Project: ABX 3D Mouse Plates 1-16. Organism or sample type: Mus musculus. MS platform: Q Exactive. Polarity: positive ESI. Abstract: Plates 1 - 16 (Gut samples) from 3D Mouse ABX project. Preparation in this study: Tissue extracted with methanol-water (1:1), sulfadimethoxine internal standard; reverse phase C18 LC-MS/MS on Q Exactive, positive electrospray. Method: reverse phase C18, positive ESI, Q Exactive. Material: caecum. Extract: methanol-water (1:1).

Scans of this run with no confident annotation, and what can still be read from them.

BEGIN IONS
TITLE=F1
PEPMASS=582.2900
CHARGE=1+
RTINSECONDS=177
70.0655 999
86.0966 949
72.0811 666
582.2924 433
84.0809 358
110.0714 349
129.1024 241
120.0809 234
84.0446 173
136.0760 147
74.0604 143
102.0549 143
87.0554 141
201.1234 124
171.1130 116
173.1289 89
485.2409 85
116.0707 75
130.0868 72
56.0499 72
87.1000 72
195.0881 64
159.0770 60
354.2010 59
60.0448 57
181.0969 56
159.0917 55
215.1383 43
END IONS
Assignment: Likely formula C25H45N5O7S ([M+Na]+, ion C25H45N5NaO7S+). Another ion of the same compound would help confirm this. Estimated probability 0.89.
Peak assignments: 56.0499 = C3H6N+ | 60.0448 = C2H6NO+ | 70.0655 = C4H8N+ | 72.0811 = C4H10N+ | 74.0604 = C3H8NO+ | 84.0446 = C4H6NO+ | 84.0809 = C5H10N+ | 86.0966 = C5H12N+ | 87.0554 = C3H7N2O+ | 102.0549 = C4H8NO2+ | 110.0714 = C5H8N3+ | 116.0707 = C5H10NO2+ | 120.0809 = C8H10N+ | 130.0868 = C6H12NO2+ | 136.0760 = C8H10NO+ | 159.0770 = C6H11N2O3+ | 159.0917 = C10H11N2+ | 171.1130 = C8H15N2O2+ | 173.1289 = C8H17N2O2+ | 181.0969 = C9H13N2O2+ | 195.0881 = C8H11N4O2+ | 201.1234 = C9H17N2O3+ | 215.1383 = C10H19N2O3+ | 354.2010 = C15H29N3NaO5+ | 485.2409 = C20H38N4NaO6S+ | 582.2924 = precursor

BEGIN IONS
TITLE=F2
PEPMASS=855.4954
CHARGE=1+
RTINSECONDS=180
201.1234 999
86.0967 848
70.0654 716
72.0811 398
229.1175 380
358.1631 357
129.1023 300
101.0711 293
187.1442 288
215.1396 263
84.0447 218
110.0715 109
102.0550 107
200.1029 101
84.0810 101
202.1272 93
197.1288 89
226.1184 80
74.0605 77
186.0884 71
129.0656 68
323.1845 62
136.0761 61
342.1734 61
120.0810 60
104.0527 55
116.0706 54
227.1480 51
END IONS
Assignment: Small ions: 136.0761 C8H10NO+, 129.0656 C5H9N2O2+, 120.0810 C8H10N+, 116.0706 C5H10NO2+, 110.0715 C5H8N3+, 102.0550 C4H8NO2+, 101.0711 C4H9N2O+, 86.0967 C5H12N+, 84.0810 C5H10N+, 84.0447 C4H6NO+, 74.0605 C3H8NO+, 72.0811 C4H10N+, 70.0654 C4H8N+. No confident formula. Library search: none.

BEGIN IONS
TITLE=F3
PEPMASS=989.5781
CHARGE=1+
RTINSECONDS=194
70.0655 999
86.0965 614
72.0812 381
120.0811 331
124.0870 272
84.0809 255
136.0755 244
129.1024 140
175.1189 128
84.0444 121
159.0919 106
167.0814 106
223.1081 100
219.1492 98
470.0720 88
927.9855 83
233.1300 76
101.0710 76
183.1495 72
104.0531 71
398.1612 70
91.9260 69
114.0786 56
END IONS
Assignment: Small ions: 167.0814 C8H11N2O2+, 159.0919 C10H11N2+, 124.0870 C6H10N3+, 120.0811 C8H10N+, 101.0710 C4H9N2O+, 86.0965 C5H12N+, 84.0809 C5H10N+, 84.0444 C4H6NO+, 72.0812 C4H10N+, 70.0655 C4H8N+. No confident formula. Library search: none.

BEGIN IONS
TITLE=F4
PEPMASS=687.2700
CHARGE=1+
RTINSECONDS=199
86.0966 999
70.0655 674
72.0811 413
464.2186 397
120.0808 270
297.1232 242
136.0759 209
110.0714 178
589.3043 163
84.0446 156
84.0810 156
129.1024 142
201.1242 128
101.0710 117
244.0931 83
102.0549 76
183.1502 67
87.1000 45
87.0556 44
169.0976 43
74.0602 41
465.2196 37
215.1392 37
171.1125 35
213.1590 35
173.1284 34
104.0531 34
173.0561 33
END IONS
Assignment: Small ions: 136.0759 C8H10NO+, 120.0808 C8H10N+, 110.0714 C5H8N3+, 102.0549 C4H8NO2+, 101.0710 C4H9N2O+, 86.0966 C5H12N+, 84.0810 C5H10N+, 84.0446 C4H6NO+, 72.0811 C4H10N+, 70.0655 C4H8N+. No confident formula. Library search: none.

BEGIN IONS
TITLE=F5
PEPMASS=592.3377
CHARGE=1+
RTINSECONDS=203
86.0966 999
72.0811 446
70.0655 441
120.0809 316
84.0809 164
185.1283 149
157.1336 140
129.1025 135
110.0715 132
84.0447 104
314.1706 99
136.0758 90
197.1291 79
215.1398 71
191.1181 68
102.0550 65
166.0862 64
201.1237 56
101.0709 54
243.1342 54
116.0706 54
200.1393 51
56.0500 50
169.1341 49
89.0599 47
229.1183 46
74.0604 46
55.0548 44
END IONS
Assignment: Best ion formula, uncertain: C26H50N5O8S+. Another ion of the same compound would help confirm this. Estimated probability 0.55.
Peak assignments: 55.0548 = C4H7+ | 56.0500 = C3H6N+ | 70.0655 = C4H8N+ | 72.0811 = C4H10N+ | 74.0604 = C3H8NO+ | 84.0447 = C4H6NO+ | 84.0809 = C5H10N+ | 86.0966 = C5H12N+ | 89.0599 = C4H9O2+ | 101.0709 = C4H9N2O+ | 102.0550 = C4H8NO2+ | 110.0715 = C5H8N3+ | 116.0706 = C5H10NO2+ | 120.0809 = C8H10N+ | 136.0758 = C8H10NO+ | 157.1336 = C8H17N2O+ | 166.0862 = C9H12NO2+ | 169.1341 = C9H17N2O+ | 185.1283 = C9H17N2O2+ | 191.1181 = C11H15N2O+ | 197.1291 = C10H17N2O2+ | 200.1393 = C9H18N3O2+ | 201.1237 = C9H17N2O3+ | 215.1398 = C10H19N2O3+ | 229.1183 = C10H17N2O4+ | 243.1342 = C11H19N2O4+ | 314.1706 = C14H24N3O5+

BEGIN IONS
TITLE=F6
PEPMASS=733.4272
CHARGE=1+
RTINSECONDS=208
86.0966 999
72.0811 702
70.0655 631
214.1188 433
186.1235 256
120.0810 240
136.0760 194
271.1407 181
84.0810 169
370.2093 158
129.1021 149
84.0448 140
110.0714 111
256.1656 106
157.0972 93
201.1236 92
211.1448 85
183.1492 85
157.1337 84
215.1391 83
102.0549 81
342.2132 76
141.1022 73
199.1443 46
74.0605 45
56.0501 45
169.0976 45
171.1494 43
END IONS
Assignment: Small ions: 157.1337 C8H17N2O+, 157.0972 C7H13N2O2+, 141.1022 C7H13N2O+, 136.0760 C8H10NO+, 120.0810 C8H10N+, 110.0714 C5H8N3+, 102.0549 C4H8NO2+, 86.0966 C5H12N+, 84.0810 C5H10N+, 84.0448 C4H6NO+, 72.0811 C4H10N+, 70.0655 C4H8N+. No confident formula. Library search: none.

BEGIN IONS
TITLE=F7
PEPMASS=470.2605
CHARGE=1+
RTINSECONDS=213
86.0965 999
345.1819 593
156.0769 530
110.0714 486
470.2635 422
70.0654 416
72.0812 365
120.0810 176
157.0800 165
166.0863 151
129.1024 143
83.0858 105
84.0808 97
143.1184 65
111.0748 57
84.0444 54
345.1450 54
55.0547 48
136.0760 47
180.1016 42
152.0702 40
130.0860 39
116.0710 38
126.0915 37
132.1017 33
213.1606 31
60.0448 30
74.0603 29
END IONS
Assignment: Best ion formula, uncertain: C20H40NO11+. The call may need more than this one scan. Estimated probability 0.71.
Peak assignments: 55.0547 = C4H7+ | 83.0858 = C6H11+ | 166.0863 = C9H12NO2+ | 180.1016 = C10H14NO2+ | 470.2635 = precursor

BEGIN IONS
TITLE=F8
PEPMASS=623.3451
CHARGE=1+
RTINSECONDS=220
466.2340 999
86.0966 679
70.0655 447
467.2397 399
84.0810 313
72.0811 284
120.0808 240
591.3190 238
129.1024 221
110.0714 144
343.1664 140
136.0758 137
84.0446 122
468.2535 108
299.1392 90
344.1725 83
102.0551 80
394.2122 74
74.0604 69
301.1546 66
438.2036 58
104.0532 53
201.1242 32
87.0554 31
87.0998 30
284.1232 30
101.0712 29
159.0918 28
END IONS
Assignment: Neutral losses: CH4O to 591.3190. Small ions: 136.0758 C8H10NO+, 120.0808 C8H10N+, 110.0714 C5H8N3+, 102.0551 C4H8NO2+, 86.0966 C5H12N+, 84.0810 C5H10N+, 84.0446 C4H6NO+, 74.0604 C3H8NO+, 72.0811 C4H10N+, 70.0655 C4H8N+. No confident formula. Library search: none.

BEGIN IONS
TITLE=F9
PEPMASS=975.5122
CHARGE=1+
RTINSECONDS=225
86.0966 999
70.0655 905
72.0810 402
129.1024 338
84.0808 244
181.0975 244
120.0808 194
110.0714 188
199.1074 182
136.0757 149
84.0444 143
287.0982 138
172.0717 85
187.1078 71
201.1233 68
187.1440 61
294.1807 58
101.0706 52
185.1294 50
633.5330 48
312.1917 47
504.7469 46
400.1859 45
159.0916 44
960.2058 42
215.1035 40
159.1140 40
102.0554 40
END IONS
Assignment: Small ions: 172.0717 C6H10N3O3+, 136.0757 C8H10NO+, 120.0808 C8H10N+, 110.0714 C5H8N3+, 101.0706 C4H9N2O+, 86.0966 C5H12N+, 84.0808 C5H10N+, 84.0444 C4H6NO+, 72.0810 C4H10N+, 70.0655 C4H8N+. No confident formula. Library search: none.

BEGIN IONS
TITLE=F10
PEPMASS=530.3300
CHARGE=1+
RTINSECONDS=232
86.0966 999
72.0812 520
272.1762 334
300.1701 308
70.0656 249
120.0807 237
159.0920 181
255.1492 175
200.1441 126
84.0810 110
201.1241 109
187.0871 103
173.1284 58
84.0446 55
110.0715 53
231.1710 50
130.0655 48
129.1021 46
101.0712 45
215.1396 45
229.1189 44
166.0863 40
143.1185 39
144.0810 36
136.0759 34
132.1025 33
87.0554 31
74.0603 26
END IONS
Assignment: Small ions: 173.1284 C8H17N2O2+, 159.0920 C10H11N2+, 120.0807 C8H10N+, 110.0715 C5H8N3+, 86.0966 C5H12N+, 84.0810 C5H10N+, 84.0446 C4H6NO+, 72.0812 C4H10N+, 70.0656 C4H8N+. No confident formula. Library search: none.

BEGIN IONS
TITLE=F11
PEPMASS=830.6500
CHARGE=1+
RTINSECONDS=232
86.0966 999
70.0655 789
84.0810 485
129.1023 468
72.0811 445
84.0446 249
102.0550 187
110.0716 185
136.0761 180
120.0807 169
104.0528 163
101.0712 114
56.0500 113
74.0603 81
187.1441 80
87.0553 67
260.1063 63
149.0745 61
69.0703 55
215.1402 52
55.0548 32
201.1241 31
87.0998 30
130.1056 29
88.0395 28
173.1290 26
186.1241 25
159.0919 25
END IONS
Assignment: Small ions: 136.0761 C8H10NO+, 120.0807 C8H10N+, 110.0716 C5H8N3+, 102.0550 C4H8NO2+, 101.0712 C4H9N2O+, 87.0553 C3H7N2O+, 86.0966 C5H12N+, 84.0810 C5H10N+, 84.0446 C4H6NO+, 74.0603 C3H8NO+, 72.0811 C4H10N+, 70.0655 C4H8N+, 69.0703 C5H9+, 56.0500 C3H6N+. No confident formula. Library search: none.

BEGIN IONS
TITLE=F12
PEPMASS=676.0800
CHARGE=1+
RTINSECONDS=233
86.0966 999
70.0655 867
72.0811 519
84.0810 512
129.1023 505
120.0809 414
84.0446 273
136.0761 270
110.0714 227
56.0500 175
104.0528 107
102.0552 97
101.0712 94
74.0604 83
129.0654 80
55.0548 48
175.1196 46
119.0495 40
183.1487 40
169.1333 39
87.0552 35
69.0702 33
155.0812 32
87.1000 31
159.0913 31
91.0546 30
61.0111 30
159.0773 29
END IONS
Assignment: Small ions: 136.0761 C8H10NO+, 129.0654 C5H9N2O2+, 120.0809 C8H10N+, 110.0714 C5H8N3+, 102.0552 C4H8NO2+, 101.0712 C4H9N2O+, 86.0966 C5H12N+, 84.0810 C5H10N+, 84.0446 C4H6NO+, 74.0604 C3H8NO+, 72.0811 C4H10N+, 70.0655 C4H8N+, 56.0500 C3H6N+. No confident formula. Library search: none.

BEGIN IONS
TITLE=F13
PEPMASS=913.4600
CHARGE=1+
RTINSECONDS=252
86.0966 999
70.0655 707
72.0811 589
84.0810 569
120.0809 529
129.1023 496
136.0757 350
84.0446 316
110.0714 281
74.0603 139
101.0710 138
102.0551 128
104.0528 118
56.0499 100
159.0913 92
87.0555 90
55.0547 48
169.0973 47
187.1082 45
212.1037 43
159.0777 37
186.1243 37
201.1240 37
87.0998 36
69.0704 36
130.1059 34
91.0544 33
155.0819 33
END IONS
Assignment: Small ions: 159.0913 C10H11N2+, 136.0757 C8H10NO+, 120.0809 C8H10N+, 110.0714 C5H8N3+, 102.0551 C4H8NO2+, 101.0710 C4H9N2O+, 87.0555 C3H7N2O+, 86.0966 C5H12N+, 84.0810 C5H10N+, 84.0446 C4H6NO+, 74.0603 C3H8NO+, 72.0811 C4H10N+, 70.0655 C4H8N+, 56.0499 C3H6N+. No confident formula. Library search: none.

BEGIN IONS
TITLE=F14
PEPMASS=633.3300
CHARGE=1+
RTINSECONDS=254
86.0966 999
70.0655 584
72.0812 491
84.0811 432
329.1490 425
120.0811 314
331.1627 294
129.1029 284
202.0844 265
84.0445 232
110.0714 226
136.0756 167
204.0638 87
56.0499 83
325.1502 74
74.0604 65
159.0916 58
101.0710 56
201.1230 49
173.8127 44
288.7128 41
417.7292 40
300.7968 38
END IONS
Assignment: Small ions: 159.0916 C10H11N2+, 136.0756 C8H10NO+, 120.0811 C8H10N+, 110.0714 C5H8N3+, 101.0710 C4H9N2O+, 86.0966 C5H12N+, 84.0811 C5H10N+, 84.0445 C4H6NO+, 74.0604 C3H8NO+, 72.0812 C4H10N+, 70.0655 C4H8N+, 56.0499 C3H6N+. Formula candidates: C23H49N6O14+, score 0.14. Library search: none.

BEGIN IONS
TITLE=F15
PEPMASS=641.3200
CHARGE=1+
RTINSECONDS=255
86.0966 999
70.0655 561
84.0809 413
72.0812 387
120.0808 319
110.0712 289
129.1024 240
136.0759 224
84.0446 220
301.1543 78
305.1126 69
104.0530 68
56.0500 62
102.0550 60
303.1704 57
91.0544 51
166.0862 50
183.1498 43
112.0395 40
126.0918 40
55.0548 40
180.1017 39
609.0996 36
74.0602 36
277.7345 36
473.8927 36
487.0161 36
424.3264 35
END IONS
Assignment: Small ions: 136.0759 C8H10NO+, 120.0808 C8H10N+, 110.0712 C5H8N3+, 102.0550 C4H8NO2+, 91.0544 C7H7+, 86.0966 C5H12N+, 84.0809 C5H10N+, 84.0446 C4H6NO+, 72.0812 C4H10N+, 70.0655 C4H8N+, 56.0500 C3H6N+. No confident formula. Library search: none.

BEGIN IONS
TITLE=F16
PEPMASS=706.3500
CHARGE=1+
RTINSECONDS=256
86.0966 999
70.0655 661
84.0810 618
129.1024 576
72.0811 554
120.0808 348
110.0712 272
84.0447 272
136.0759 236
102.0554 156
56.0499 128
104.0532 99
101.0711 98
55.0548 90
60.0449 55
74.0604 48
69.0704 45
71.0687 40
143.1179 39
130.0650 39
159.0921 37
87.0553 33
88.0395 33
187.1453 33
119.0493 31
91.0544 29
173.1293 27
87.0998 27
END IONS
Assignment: Small ions: 136.0759 C8H10NO+, 120.0808 C8H10N+, 110.0712 C5H8N3+, 102.0554 C4H8NO2+, 101.0711 C4H9N2O+, 86.0966 C5H12N+, 84.0810 C5H10N+, 84.0447 C4H6NO+, 72.0811 C4H10N+, 70.0655 C4H8N+, 60.0449 C2H6NO+, 56.0499 C3H6N+, 55.0548 C4H7+. No confident formula. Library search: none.

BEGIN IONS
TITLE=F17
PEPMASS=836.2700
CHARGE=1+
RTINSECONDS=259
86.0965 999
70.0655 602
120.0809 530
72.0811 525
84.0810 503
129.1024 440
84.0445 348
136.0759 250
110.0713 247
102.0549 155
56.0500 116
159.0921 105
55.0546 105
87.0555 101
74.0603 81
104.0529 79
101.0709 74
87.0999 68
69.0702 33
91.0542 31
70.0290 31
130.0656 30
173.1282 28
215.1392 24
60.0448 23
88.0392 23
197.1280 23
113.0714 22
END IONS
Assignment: Small ions: 159.0921 C10H11N2+, 136.0759 C8H10NO+, 120.0809 C8H10N+, 110.0713 C5H8N3+, 102.0549 C4H8NO2+, 101.0709 C4H9N2O+, 87.0555 C3H7N2O+, 86.0965 C5H12N+, 84.0810 C5H10N+, 84.0445 C4H6NO+, 74.0603 C3H8NO+, 72.0811 C4H10N+, 70.0655 C4H8N+, 56.0500 C3H6N+, 55.0546 C4H7+. No confident formula. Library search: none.

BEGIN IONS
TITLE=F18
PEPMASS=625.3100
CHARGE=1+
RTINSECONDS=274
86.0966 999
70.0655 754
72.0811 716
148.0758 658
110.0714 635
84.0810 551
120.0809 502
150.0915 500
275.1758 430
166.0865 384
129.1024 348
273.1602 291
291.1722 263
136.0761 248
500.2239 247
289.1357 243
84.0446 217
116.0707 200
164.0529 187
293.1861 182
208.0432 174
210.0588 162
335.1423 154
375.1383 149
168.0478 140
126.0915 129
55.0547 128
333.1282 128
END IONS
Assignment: Small ions: 150.0915 C9H12NO+, 136.0761 C8H10NO+, 126.0915 C7H12NO+, 120.0809 C8H10N+, 116.0707 C5H10NO2+, 110.0714 C5H8N3+, 86.0966 C5H12N+, 84.0810 C5H10N+, 84.0446 C4H6NO+, 72.0811 C4H10N+, 70.0655 C4H8N+, 55.0547 C4H7+. No confident formula. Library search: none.

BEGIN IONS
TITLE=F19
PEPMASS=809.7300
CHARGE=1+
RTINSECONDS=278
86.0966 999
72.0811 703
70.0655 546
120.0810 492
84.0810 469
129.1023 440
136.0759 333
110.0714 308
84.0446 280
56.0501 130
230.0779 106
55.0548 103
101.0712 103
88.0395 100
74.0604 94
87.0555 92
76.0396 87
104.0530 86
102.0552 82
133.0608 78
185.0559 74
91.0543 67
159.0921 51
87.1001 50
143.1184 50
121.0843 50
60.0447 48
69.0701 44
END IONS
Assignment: Small ions: 159.0921 C10H11N2+, 143.1184 C7H15N2O+, 136.0759 C8H10NO+, 120.0810 C8H10N+, 110.0714 C5H8N3+, 102.0552 C4H8NO2+, 101.0712 C4H9N2O+, 91.0543 C7H7+, 88.0395 C3H6NO2+, 87.0555 C3H7N2O+, 86.0966 C5H12N+, 84.0810 C5H10N+, 84.0446 C4H6NO+, 76.0396 C2H6NO2+, 74.0604 C3H8NO+, 72.0811 C4H10N+, 70.0655 C4H8N+, 56.0501 C3H6N+, 55.0548 C4H7+. No confident formula. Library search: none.
